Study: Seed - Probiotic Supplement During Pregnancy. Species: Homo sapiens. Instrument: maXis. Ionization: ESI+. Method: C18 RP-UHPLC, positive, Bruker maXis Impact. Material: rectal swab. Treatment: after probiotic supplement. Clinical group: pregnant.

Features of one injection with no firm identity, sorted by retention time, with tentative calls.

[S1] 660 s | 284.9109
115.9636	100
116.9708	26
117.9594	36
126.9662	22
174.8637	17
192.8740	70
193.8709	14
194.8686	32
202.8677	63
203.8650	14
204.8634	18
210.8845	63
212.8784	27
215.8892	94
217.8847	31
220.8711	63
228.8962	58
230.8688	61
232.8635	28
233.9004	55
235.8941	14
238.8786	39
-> Likely inorganic or metal-containing ion.

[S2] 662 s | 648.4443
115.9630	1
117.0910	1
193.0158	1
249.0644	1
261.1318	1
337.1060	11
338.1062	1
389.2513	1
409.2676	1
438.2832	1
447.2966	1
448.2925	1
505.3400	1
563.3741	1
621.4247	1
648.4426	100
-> Formula candidates: C35H63NNaO8+ (score 0.09, explains 94%). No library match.

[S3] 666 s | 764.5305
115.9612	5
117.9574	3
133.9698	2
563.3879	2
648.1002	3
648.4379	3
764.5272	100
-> Tentative composition C43H75NO8P+. A better scan would help confirm this.

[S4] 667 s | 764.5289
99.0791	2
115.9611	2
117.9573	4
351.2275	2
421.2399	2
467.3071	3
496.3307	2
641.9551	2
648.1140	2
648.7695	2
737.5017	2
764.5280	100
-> Tentative composition C43H75NO8P+. A better scan would help confirm this.

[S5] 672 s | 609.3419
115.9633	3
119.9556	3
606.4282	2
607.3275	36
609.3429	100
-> Tentative composition C34H50NaO8+. A better scan would help confirm this.

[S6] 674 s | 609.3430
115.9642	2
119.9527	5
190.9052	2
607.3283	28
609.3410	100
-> Tentative composition C34H50NaO8+. A better scan would help confirm this.

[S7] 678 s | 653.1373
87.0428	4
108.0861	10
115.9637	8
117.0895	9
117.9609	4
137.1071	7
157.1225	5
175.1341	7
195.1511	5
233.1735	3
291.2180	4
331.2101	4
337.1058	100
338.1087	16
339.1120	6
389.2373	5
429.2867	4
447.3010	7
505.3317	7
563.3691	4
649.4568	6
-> Formula candidates: C20H33N2O20S+ (score 0.09, explains 65%). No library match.

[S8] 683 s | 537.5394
280.8725	1
281.2952	15 (C18H37N2+)
282.2805	100 (C18H36NO+)
283.2846	23
284.2874	3
299.3053	21 (C18H39N2O+)
300.3105	6
318.7948	7
319.7963	3
320.7975	1
336.8012	2
354.8109	1
363.7915	9
381.7992	3
397.7995	1
408.7902	5
409.7898	1
426.7989	3
453.7872	4
471.7964	2
489.8039	1
537.5342	2 (C34H69N2O2+ (precursor))
-> [M+H]+ of C34H68N2O2; a weak lead is N-[2-(hexadecanoylamino)ethyl]hexadecanamide, CCCCCCCCCCCCCCCC(=O)NCCNC(=O)CCCCCCCCCCCCCCC or something close to it.
Structure candidates for C34H68N2O2 [M+H]+, most likely first: N-[2-(hexadecanoylamino)ethyl]hexadecanamide, CCCCCCCCCCCCCCCC(=O)NCCNC(=O)CCCCCCCCCCCCCCC 66%; none of these 34%
